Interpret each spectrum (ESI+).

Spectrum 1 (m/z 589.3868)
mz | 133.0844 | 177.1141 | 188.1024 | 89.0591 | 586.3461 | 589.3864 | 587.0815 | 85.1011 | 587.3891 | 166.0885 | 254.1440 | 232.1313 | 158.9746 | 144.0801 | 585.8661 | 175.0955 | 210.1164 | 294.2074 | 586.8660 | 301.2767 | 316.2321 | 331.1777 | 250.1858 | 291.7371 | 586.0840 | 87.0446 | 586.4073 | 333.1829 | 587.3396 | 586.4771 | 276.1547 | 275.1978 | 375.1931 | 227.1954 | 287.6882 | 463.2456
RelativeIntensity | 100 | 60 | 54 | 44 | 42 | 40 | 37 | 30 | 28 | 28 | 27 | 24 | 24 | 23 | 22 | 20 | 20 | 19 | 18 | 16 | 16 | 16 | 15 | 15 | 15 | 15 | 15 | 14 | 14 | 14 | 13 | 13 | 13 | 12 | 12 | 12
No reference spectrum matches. Formula: undetermined. Low-mass fragments fit 144.0801 C10H10N+, 89.0591 C4H9O2+, 85.1011 C6H13+. Commonly read as 89.0591 (polyethylene glycol unit), though other structures fit. RT = 360 s

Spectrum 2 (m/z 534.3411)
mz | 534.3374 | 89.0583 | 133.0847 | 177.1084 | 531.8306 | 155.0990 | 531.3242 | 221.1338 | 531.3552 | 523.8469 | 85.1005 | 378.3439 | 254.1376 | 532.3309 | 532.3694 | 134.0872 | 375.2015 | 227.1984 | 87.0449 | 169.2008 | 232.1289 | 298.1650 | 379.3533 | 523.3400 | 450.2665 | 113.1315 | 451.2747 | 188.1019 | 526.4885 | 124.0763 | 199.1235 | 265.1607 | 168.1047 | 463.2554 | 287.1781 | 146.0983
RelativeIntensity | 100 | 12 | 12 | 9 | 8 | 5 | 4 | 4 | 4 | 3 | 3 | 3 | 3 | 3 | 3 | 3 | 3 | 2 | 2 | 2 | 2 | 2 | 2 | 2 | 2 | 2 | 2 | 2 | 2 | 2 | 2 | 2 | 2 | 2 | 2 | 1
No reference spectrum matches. Formula: undetermined. Low-mass fragments fit 113.1315 C8H17+, 85.1005 C6H13+. RT = 361 s

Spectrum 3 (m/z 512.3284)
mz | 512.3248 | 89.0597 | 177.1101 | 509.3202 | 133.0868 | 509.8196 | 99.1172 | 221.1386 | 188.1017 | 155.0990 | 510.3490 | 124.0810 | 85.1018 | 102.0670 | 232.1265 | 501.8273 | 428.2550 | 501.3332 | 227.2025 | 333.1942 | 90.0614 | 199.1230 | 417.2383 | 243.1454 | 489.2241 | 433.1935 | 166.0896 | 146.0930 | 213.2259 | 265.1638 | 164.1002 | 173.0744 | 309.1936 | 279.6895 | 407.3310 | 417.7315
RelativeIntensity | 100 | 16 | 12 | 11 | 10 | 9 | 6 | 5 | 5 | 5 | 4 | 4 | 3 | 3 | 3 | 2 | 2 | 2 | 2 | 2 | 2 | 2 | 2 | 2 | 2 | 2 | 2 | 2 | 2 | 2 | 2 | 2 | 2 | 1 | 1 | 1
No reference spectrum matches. Formula: undetermined. Low-mass fragments fit 99.1172 C7H15+, 89.0597 C4H9O2+. Commonly read as 89.0597 (polyethylene glycol unit), though other structures fit. RT = 361 s

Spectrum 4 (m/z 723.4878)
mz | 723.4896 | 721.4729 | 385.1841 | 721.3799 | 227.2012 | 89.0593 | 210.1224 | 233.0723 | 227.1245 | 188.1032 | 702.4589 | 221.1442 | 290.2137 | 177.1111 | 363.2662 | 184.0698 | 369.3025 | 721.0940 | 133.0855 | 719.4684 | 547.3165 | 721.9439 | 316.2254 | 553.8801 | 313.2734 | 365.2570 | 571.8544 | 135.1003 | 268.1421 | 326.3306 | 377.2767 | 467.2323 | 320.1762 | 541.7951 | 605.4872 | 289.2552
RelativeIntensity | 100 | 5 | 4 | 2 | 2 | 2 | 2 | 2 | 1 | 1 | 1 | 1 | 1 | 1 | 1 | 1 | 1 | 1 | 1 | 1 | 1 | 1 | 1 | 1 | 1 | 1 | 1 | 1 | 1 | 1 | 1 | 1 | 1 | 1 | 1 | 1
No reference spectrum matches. Formula: undetermined. Low-mass fragments fit 133.0855 C6H13O3+, 89.0593 C4H9O2+. Commonly read as 133.0855 (polyethylene glycol unit), 89.0593 (polyethylene glycol unit), though other structures fit. RT = 362 s

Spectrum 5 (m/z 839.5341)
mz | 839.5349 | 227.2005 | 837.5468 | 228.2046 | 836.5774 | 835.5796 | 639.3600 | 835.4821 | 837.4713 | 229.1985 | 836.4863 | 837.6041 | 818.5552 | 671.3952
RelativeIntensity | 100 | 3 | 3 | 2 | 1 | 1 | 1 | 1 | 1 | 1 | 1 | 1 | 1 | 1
Ion formula probably C40H80NaO16+. This ion alone may not settle the call. RT = 363 s

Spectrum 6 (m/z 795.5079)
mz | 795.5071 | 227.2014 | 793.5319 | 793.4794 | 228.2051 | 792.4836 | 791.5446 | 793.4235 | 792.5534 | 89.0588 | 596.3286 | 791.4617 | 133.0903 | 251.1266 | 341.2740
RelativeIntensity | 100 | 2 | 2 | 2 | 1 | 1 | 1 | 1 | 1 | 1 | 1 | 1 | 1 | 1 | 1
Composition C38H76NaO15+; not identified further. This ion alone may not settle the call. RT = 364 s

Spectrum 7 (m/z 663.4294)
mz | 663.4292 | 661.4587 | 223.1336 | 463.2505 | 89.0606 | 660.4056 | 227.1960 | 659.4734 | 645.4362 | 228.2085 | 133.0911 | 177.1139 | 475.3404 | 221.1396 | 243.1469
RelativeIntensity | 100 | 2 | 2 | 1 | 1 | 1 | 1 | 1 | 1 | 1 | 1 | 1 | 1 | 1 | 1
Ion formula probably C32H64NaO12+. This ion alone may not settle the call. RT = 365 s

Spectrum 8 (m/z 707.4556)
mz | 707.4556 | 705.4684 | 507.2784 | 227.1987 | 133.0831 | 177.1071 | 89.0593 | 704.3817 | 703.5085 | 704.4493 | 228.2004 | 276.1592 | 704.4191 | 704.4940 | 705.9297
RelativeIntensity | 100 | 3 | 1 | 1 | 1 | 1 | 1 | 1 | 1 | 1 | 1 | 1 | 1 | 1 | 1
Ion formula probably C34H68NaO13+. RT = 365 s

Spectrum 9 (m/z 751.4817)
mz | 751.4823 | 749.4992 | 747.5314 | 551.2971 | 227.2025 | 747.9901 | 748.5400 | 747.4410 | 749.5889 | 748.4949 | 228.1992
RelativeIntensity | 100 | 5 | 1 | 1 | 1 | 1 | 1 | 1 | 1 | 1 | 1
Ion formula probably C36H72NaO14+. This scan alone may not settle the call. RT = 365 s

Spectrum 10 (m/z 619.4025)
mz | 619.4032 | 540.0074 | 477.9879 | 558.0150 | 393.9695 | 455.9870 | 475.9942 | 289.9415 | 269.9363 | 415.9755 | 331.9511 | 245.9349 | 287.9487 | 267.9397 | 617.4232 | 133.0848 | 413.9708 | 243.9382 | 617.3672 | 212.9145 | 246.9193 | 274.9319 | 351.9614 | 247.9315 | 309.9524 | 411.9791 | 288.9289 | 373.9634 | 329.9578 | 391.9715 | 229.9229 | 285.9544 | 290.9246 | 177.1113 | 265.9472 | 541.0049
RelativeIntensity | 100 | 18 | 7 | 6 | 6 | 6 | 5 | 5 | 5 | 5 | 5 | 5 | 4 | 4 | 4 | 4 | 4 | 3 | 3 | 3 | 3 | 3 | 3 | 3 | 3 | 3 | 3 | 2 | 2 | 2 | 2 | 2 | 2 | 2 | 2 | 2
Ion formula probably C30H60NaO11+. This scan alone may not settle the call. RT = 365 s

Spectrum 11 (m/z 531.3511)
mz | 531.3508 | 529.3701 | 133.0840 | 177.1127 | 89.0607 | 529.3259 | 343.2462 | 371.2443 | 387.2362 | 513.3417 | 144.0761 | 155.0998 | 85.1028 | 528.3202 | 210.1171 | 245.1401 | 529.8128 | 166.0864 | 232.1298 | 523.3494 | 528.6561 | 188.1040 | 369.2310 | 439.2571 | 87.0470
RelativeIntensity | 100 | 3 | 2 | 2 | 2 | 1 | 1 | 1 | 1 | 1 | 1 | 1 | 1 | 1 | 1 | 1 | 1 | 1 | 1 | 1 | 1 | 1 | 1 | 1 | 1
Ion formula probably C26H52NaO9+. This ion alone may not settle the call. RT = 366 s

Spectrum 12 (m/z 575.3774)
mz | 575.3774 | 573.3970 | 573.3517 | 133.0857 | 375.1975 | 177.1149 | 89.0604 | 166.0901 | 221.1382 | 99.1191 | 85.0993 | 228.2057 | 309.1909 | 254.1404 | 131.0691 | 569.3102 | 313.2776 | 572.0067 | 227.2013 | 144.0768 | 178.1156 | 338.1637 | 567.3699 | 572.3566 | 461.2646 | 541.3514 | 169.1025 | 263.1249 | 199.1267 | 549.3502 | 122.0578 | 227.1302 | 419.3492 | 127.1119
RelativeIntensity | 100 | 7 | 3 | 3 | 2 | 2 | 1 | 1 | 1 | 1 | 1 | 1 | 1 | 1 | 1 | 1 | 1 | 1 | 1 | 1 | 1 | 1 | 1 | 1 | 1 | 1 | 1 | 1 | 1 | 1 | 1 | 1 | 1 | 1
Ion formula probably C28H56NaO10+. This scan alone may not settle the call. RT = 367 s

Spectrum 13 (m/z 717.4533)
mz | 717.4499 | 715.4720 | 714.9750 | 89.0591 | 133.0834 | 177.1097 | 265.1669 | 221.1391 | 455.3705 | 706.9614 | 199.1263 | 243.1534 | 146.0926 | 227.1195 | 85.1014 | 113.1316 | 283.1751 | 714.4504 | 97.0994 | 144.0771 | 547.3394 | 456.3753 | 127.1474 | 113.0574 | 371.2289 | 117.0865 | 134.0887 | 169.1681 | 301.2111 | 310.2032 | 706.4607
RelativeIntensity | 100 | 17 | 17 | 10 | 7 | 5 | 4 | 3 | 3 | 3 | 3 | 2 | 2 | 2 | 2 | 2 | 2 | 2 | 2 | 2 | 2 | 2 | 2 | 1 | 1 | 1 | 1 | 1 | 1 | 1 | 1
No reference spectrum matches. Formula: undetermined. Low-mass fragments fit 127.1474 C9H19+, 113.1316 C8H17+, 89.0591 C4H9O2+, 85.1014 C6H13+. Commonly read as 89.0591 (polyethylene glycol unit), though other structures fit. RT = 370 s

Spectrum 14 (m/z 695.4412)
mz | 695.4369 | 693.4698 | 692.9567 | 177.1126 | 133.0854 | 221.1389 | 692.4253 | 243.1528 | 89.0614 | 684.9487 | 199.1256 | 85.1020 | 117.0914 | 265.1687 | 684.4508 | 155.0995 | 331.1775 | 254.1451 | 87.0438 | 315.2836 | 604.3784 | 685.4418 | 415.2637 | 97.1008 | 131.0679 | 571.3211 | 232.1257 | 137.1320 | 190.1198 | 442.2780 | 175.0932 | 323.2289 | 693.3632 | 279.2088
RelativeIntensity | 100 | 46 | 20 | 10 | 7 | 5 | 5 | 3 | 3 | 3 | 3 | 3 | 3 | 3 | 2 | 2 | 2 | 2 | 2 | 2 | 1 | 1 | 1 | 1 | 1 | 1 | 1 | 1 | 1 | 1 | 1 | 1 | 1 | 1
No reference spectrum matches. Formula: undetermined. Low-mass fragments fit 133.0854 C6H13O3+, 117.0914 C6H13O2+. Commonly read as 133.0854 (polyethylene glycol unit), though other structures fit. RT = 370 s

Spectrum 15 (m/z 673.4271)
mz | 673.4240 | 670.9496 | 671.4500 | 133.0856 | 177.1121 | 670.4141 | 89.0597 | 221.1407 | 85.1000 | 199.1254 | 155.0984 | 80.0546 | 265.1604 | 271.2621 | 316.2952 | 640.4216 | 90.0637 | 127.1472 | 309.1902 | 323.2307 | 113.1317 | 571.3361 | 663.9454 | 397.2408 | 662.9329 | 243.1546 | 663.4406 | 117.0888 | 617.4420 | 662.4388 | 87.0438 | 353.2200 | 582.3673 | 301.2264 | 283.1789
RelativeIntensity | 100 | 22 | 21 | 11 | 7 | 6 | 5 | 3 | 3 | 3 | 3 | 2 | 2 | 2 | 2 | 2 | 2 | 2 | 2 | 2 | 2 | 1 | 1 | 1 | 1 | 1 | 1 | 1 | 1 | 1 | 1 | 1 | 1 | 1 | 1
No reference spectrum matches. Formula: undetermined. Low-mass fragments fit 133.0856 C6H13O3+, 127.1472 C9H19+, 113.1317 C8H17+, 89.0597 C4H9O2+, 87.0438 C4H7O2+. Commonly read as 133.0856 (polyethylene glycol unit), 89.0597 (polyethylene glycol unit), though other structures fit. RT = 370 s

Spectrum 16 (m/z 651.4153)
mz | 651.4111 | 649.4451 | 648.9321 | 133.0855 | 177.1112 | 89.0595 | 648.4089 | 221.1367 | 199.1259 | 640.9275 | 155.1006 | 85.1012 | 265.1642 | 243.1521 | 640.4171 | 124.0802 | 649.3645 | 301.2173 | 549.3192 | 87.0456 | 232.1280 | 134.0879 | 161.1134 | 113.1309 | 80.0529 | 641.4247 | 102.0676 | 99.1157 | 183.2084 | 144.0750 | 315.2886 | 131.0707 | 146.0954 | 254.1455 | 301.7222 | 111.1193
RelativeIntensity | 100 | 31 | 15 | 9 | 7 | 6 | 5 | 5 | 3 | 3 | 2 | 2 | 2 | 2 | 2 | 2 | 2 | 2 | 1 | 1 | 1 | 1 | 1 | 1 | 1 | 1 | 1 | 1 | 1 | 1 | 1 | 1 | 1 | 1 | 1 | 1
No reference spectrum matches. Formula: undetermined. Low-mass fragments fit 133.0855 C6H13O3+, 89.0595 C4H9O2+, 85.1012 C6H13+. Commonly read as 133.0855 (polyethylene glycol unit), 89.0595 (polyethylene glycol unit), though other structures fit. RT = 371 s
